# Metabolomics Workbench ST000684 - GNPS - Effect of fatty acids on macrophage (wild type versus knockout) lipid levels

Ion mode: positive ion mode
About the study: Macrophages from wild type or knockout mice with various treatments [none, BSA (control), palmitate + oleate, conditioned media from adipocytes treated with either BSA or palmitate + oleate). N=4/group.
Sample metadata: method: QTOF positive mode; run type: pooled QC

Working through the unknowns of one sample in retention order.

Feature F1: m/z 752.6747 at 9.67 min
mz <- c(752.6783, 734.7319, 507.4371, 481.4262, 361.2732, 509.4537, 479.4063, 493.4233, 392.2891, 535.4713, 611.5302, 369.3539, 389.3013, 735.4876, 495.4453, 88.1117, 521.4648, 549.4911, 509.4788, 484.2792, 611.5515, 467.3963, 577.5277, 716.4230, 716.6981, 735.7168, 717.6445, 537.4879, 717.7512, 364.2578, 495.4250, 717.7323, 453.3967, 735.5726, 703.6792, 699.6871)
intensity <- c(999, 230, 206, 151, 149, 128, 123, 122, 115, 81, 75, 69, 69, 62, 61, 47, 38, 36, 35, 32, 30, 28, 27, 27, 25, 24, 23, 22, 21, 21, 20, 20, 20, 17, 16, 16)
Composition C46H90NO6+; not identified further. This scan alone may not settle the call.

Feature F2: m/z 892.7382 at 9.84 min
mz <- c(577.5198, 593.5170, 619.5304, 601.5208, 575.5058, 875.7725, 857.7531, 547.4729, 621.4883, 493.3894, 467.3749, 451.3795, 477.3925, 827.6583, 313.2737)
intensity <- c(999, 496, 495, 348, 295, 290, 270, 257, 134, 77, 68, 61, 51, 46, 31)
Composition C57H98NO6+; not identified further. Class: Glycerolipids. This scan alone may not settle the call. (p = 0.97)

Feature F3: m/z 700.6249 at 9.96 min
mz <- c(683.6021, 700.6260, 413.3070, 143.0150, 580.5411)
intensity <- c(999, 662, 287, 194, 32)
Fragments: 683.6021 C42H83O4S+, 143.0150 C6H7O2S+. Tentatively octadecyl 3-(3-octadecoxy-3-oxopropyl)sulfanylpropanoate, CCCCCCCCCCCCCCCCCCOC(=O)CCSCCC(=O)OCCCCCCCCCCCCCCCCCC or a related isomer (C42H82O4S, [M+NH4]+). (p = 0.52).
Possible structures for C42H82O4S [M+NH4]+ (probability): octadecyl 3-(3-octadecoxy-3-oxopropyl)sulfanylpropanoate, CCCCCCCCCCCCCCCCCCOC(=O)CCSCCC(=O)OCCCCCCCCCCCCCCCCCC, p=0.52; CC(C)CCCCCCCCCCCCCCCOC(=O)CCSCCC(=O)OCCCCCCCCCCCCCCCC(C)C, p=0.11; other, p=0.37

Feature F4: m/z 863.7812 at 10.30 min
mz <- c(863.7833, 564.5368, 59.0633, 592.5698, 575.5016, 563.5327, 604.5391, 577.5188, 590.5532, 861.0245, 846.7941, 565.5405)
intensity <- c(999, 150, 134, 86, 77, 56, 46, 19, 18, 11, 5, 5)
Ion formula probably C53H103N2O6+. This ion alone may not settle the call. (p = 0.62)

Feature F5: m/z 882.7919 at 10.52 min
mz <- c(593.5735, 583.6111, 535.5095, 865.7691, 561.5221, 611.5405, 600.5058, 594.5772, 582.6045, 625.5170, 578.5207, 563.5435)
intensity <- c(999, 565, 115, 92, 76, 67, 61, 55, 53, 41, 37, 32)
Composition C57H104NO5+; not identified further. Class: Glycerolipids. This scan alone may not settle the call. (p = 0.92)

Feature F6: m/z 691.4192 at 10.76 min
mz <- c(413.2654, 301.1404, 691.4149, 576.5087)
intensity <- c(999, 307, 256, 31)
Ion formula probably C40H60NaO8+. (p = 0.68)

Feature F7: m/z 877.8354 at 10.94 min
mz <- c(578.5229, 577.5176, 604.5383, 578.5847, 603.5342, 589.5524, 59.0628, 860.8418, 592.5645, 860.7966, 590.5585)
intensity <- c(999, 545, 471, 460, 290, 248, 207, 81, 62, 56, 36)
Ion formula probably C55H109N2O5+. This ion alone may not settle the call. (p = 0.90)

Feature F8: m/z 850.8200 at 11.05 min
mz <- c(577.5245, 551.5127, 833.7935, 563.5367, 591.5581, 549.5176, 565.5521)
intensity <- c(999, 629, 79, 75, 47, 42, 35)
Composition C54H108NO5+; not identified further. This scan alone may not settle the call. Much of the strong signal is not assigned to this ion.

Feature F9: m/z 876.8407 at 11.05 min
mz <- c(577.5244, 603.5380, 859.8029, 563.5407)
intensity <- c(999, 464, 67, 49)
Ion formula probably C56H110NO5+. This ion alone may not settle the call.

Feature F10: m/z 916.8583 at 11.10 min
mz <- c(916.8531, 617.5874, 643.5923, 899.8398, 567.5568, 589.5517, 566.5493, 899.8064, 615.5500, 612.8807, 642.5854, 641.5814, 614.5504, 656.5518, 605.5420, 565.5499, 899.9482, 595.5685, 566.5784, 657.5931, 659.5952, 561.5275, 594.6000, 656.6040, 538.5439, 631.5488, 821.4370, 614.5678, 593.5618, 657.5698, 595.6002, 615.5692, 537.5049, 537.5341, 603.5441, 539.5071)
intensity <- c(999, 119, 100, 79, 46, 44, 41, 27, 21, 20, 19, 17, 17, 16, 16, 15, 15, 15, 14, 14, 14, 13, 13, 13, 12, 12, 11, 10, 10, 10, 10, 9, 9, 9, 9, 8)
Ion formula probably C59H112NO5+. The selected precursor is its M+2 isotope peak. (p = 0.74)

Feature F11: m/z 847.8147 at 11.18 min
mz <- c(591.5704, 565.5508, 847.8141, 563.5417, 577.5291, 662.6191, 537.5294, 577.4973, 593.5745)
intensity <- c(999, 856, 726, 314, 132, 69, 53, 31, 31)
Ion formula probably C55H107O5+. This ion alone may not settle the call. (p = 0.79)

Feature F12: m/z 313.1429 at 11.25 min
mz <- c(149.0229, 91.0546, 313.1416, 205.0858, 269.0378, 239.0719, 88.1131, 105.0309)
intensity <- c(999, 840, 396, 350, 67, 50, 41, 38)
Ion formula probably C19H21O4+. This spectrum alone may not be enough to confirm it. (p = 0.62).
Possible structures for C19H20O4 [M+H]+ (probability): Benzyl butyl phthalate, CCCCOC(=O)c1ccccc1C(=O)OCc1ccccc1, p=0.48; other, p=0.52

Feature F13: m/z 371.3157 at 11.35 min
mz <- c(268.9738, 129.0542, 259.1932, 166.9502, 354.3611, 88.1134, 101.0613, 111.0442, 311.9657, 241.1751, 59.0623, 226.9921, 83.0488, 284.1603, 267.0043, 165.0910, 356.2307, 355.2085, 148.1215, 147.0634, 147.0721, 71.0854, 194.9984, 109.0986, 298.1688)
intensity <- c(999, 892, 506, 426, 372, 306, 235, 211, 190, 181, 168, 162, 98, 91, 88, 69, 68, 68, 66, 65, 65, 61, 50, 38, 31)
Small ions: 111.0442 C6H7O2+, 71.0854 C5H11+. No formula scored well. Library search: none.

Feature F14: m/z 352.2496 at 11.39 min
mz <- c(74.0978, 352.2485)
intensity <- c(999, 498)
Ion formula probably C20H34NO4+. This scan alone may not settle the call.

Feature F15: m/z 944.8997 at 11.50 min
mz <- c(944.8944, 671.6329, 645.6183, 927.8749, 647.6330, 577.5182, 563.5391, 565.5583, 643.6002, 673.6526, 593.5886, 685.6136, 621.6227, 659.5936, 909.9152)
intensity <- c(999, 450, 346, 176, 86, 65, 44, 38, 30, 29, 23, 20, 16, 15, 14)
Neutral losses: NH3 to 927.8749. Peaks explained: 927.8749 C61H115O5+, 671.6329 C45H83O3+, 647.6330 C43H83O3+, 645.6183 C43H81O3+. Ion formula probably C61H118NO5+.

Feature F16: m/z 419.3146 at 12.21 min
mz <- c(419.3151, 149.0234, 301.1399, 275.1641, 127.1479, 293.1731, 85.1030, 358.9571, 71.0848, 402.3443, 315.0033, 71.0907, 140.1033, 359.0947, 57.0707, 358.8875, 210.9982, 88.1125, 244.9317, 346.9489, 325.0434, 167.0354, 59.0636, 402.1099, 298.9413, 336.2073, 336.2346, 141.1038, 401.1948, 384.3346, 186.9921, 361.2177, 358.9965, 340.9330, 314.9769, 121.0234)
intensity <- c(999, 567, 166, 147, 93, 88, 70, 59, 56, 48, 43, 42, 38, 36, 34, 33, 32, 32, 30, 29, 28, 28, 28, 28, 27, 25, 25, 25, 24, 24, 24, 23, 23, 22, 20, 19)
Small ions: 127.1479 C9H19+, 88.1125 C5H14N+, 71.0848 C5H11+, 57.0707 C4H9+. Formula candidates: C26H43O4+ (score 0.38, explains 42%). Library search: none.
